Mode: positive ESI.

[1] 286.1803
[98.0939,5]
[132.0663,5]
[140.0756,6]
[160.0637,5]
[186.0544,63] = C11H8NO2+
[188.0694,19] = C11H10NO2+ (C7H14 lost)
[202.0826,6]
[240.2327,4]
[284.3301,15]
[286.1801,100] = C18H24NO2+ precursor
Result: Tentative composition C18H24NO2+. tR 7.5 min.
Structure candidates for C18H23NO2 [M+H]+, most likely first: 1-hydroxy-2-(non-1-en-1-yl)quinolin-4-one, CCCCCCCC=Cc1cc(=O)c2ccccc2n1O, p=16%; CC1(C)CC(=Cc2nc3cc(O)ccc3o2)CC(C)(C)C1, p=4%; not listed, p=80%

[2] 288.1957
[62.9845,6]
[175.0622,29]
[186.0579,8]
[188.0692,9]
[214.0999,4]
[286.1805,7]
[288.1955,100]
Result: Ion formula C18H26NO2+; adduct and structure open. tR 7.5 min.

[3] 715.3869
[85.1007,5] = C6H13+
[129.0557,7]
[163.0470,6]
[188.0275,5]
[239.2404,13]
[265.2527,5] = C18H33O+
[286.9713,5]
[357.1155,37] = C14H22NaO9+
[381.2612,28] = C20H38NaO5+
[440.9773,5]
[527.3201,13]
[531.3690,29] = C32H51O6+
[577.5211,54]
[655.3649,18] = C32H56NaO12+ (C2H4O2 lost)
[680.9153,11]
[715.3868,100] = C34H60NaO14+ precursor
Result: Tentative composition C34H60NaO14+. tR 7.5 min.

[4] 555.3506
[83.0523,2]
[135.0031,3]
[169.0489,5] = C8H9O4+
[187.0602,2] = C8H11O5+
[200.9517,4]
[211.1305,20] = C10H20NaO3+
[216.9243,2]
[239.1645,11] = C14H23O3+
[255.2269,2]
[283.2656,1]
[289.2022,1]
[357.1873,11] = C16H30NaO7+
[385.2217,8] = C20H33O7+
[409.2925,25] = C22H42NaO5+
[481.2706,1]
[553.2843,4]
[555.3498,100] = C28H52NaO9+ precursor
Result: [M+Na]+ of C28H52O9; a weak lead is CCCCCCCCCC(CC(=O)O)OC(=O)CC(CCCCCCC)OC1OC(C)C(O)C(O)C1O or something close to it. Class: Fatty Acyls. tR 8.0 min.
Structure candidates for C28H52O9 [M+Na]+, most likely first: CCCCCCCCCC(CC(=O)O)OC(=O)CC(CCCCCCC)OC1OC(C)C(O)C(O)C1O, p=40%; CCCCCCCCCC(CC(=O)OC(CCCCCCC)CC(=O)O)OC1OC(C)C(O)C(O)C1O, p=15%; not listed, p=45%

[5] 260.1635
[147.0685,5] = C9H9NO+•
[175.0616,23] = C10H9NO2+•
[188.0696,10] = C11H10NO2+ (C5H12 lost)
[260.1642,100] = C16H22NO2+ precursor
Result: [M+H]+ of C16H21NO2; a weak lead is 2-heptyl-3-hydroxy-4(1H)-Quinolone, CCCCCCCc1nc2ccccc2c(O)c1O or something close to it. tR 8.0 min.
Structure candidates for C16H21NO2 [M+H]+, most likely first: 2-heptyl-3-hydroxy-4(1H)-Quinolone, CCCCCCCc1nc2ccccc2c(O)c1O, p=32%; 2-heptan-2-yl-3-hydroxy-1H-quinolin-4-one, CCCCCC(C)c1[nH]c2ccccc2c(=O)c1O, p=5%; not listed, p=63%

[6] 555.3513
[85.0279,3] = C4H5O2+
[135.0130,2]
[169.0491,8] = C8H9O4+
[211.1308,18] = C10H20NaO3+
[239.1636,15] = C14H23O3+
[274.9258,2]
[285.9228,2]
[357.1874,12] = C16H30NaO7+
[385.2195,18] = C18H34NaO7+
[409.2919,33] = C22H42NaO5+
[555.3499,100] = C28H52NaO9+ precursor
Result: [M+Na]+ of C28H52O9; a weak lead is CCCCCCCCCC(CC(=O)O)OC(=O)CC(CCCCCCC)OC1OC(C)C(O)C(O)C1O or something close to it. tR 8.1 min.
Structure candidates for C28H52O9 [M+Na]+, most likely first: CCCCCCCCCC(CC(=O)O)OC(=O)CC(CCCCCCC)OC1OC(C)C(O)C(O)C1O, p=40%; CCCCCCCCCC(CC(=O)OC(CCCCCCC)CC(=O)O)OC1OC(C)C(O)C(O)C1O, p=15%; not listed, p=45%

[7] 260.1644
[130.0636,2]
[147.0672,4] = C9H9NO+•
[175.0623,32] = C10H9NO2+•
[188.0725,4]
[260.1635,100] = C16H22NO2+ precursor
Result: [M+H]+ of C16H21NO2; a weak lead is 2-heptyl-3-hydroxy-4(1H)-Quinolone, CCCCCCCc1nc2ccccc2c(O)c1O or something close to it. Class: Quinolines and derivatives. tR 8.1 min.
Structure candidates for C16H21NO2 [M+H]+, most likely first: 2-heptyl-3-hydroxy-4(1H)-Quinolone, CCCCCCCc1nc2ccccc2c(O)c1O, p=32%; 2-heptan-2-yl-3-hydroxy-1H-quinolin-4-one, CCCCCC(C)c1[nH]c2ccccc2c(=O)c1O, p=5%; not listed, p=63%

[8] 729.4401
[116.1070,2]
[135.0008,4]
[169.0443,4]
[239.1633,2] = C14H23O3+
[273.1693,2] = C14H25O5+
[315.1047,26] = C12H20NaO8+
[333.1171,4] = C14H21O9+
[385.2243,3]
[425.2575,1]
[437.3227,20] = C24H46NaO5+
[531.2787,12]
[583.3810,7] = C30H56NaO9+
[589.5120,2]
[646.8343,2]
[729.4367,100] = C36H66NaO13+ precursor
Result: Likely formula C36H66O13 ([M+Na]+, ion C36H66NaO13+). tR 8.2 min.
Structure candidates for C36H66O13 [M+Na]+, most likely first: CCCCCCCCCC(CC(=O)O)OC(=O)CC(CCCCCCCCC)OC1OC(C)C(O)C(O)C1OC1OC(C)C(O)C(O)C1O, p=48%; not listed, p=52%

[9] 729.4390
[135.0030,4]
[214.9708,4]
[227.0299,2]
[239.1601,5]
[254.9793,2]
[280.2643,3]
[315.1024,15]
[331.1376,2] = C15H23O8+
[419.2295,3]
[437.3231,24] = C24H46NaO5+
[531.2776,5]
[583.3826,5]
[729.4351,100] = C36H66NaO13+ precursor
Result: Likely formula C36H66O13 ([M+Na]+, ion C36H66NaO13+). tR 8.2 min.
Structure candidates for C36H66O13 [M+Na]+, most likely first: CCCCCCCCCC(CC(=O)O)OC(=O)CC(CCCCCCCCC)OC1OC(C)C(O)C(O)C1OC1OC(C)C(O)C(O)C1O, p=48%; not listed, p=52%

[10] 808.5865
[86.0952,7]
[135.0089,4]
[146.9805,100] = C2H5NaO4P+
[213.0501,4]
[214.9734,4]
[249.1834,4]
[271.9994,4]
[336.9290,5]
[376.9445,4]
[467.2593,5]
[504.3390,6]
[554.2634,5]
[603.5298,15] = C37H72NaO4+
[625.5171,27]
[749.5070,46] = C41H75NaO8P+ (C3H9N lost)
[751.5189,8]
[808.5801,90] = C44H84NNaO8P+ precursor
Result: Tentative composition C44H84NNaO8P+. tR 8.2 min.

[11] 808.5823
[86.0976,8]
[146.9809,80] = C2H5NaO4P+
[151.1539,4]
[179.0653,3]
[184.0675,3]
[200.9483,10]
[216.9167,3]
[265.2587,4]
[292.1943,4]
[336.9239,5]
[466.2574,3]
[603.5297,17] = C37H72NaO4+
[625.5082,37]
[749.5008,62]
[808.5789,100] = C44H84NNaO8P+ precursor
Result: Tentative composition C44H84NNaO8P+. This scan alone may not settle the call. tR 8.3 min.

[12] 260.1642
[123.0804,2] = C8H11O+
[147.0676,9] = C9H9NO+•
[175.0631,58] = C10H9NO2+•
[188.0697,12] = C11H10NO2+ (C5H12 lost)
[260.1645,100] = C16H22NO2+ precursor
Result: [M+H]+ of C16H21NO2; a weak lead is 2-heptyl-3-hydroxy-4(1H)-Quinolone, CCCCCCCc1nc2ccccc2c(O)c1O or something close to it. tR 8.3 min.
Structure candidates for C16H21NO2 [M+H]+, most likely first: 2-heptyl-3-hydroxy-4(1H)-Quinolone, CCCCCCCc1nc2ccccc2c(O)c1O, p=32%; 2-heptan-2-yl-3-hydroxy-1H-quinolin-4-one, CCCCCC(C)c1[nH]c2ccccc2c(=O)c1O, p=5%; not listed, p=63%

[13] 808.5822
[95.0859,9] = C7H11+
[135.0074,7]
[146.9812,81] = C2H5NaO4P+
[226.9543,4]
[265.2516,4] = C18H33O+
[353.0284,4]
[467.2487,9]
[603.5338,28] = C39H71O4+
[625.5162,70]
[627.5297,6] = C39H72NaO4+
[749.5127,49]
[808.5836,100] = C44H84NNaO8P+ precursor
Result: Tentative composition C44H84NNaO8P+. tR 8.3 min.

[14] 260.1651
[147.0706,6]
[175.0622,38] = C10H9NO2+•
[188.0691,9]
[200.1064,5] = C13H14NO+ (C3H8O lost)
[260.1641,100] = C16H22NO2+ precursor
Result: [M+H]+ of C16H21NO2; a weak lead is 2-heptyl-3-hydroxy-4(1H)-Quinolone, CCCCCCCc1nc2ccccc2c(O)c1O or something close to it. tR 8.4 min.
Structure candidates for C16H21NO2 [M+H]+, most likely first: 2-heptyl-3-hydroxy-4(1H)-Quinolone, CCCCCCCc1nc2ccccc2c(O)c1O, p=32%; 2-heptan-2-yl-3-hydroxy-1H-quinolin-4-one, CCCCCC(C)c1[nH]c2ccccc2c(=O)c1O, p=5%; not listed, p=63%

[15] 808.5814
[86.0947,8]
[135.0027,11]
[146.9825,77] = C2H5NaO4P+
[177.1660,3]
[195.0619,3]
[226.9516,5]
[400.2422,3]
[441.2370,5] = C21H39NaO6P+
[467.2489,4]
[603.5371,25] = C42H69NO+•
[625.5120,52]
[749.5067,46] = C41H75NaO8P+ (C3H9N lost)
[807.0551,4]
[808.5814,100] = C44H84NNaO8P+ precursor
Result: Tentative composition C44H84NNaO8P+. tR 8.4 min.

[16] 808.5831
[86.0962,8] = C5H12N+
[121.1094,5]
[135.0045,10] = C5H4NaO3+
[146.9818,100] = C2H5NaO4P+
[163.1499,5]
[200.9507,11]
[226.9491,6]
[265.2524,5] = C18H33O+
[305.2407,4]
[341.0983,4]
[504.3468,6]
[603.5344,19] = C39H71O4+
[625.5165,46]
[749.5081,57] = C41H75NaO8P+ (C3H9N lost)
[808.5775,96] = C44H84NNaO8P+ precursor
Result: Tentative composition C44H84NNaO8P+. tR 8.4 min.

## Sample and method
Species: Pseudomonas aeruginosa
Acquired on: impact HD
Strain: mFLRO1
Time: 48 h
Origin: cystic fibrosis clinical isolate
Medium: dialyzed bovine submaxillary mucin SCFM2 artificial sputum medium
Extract: ethyl acetate:methanol 1:1
Title: Pseudomonas aeruginosa Strains in dBSM SCFM2
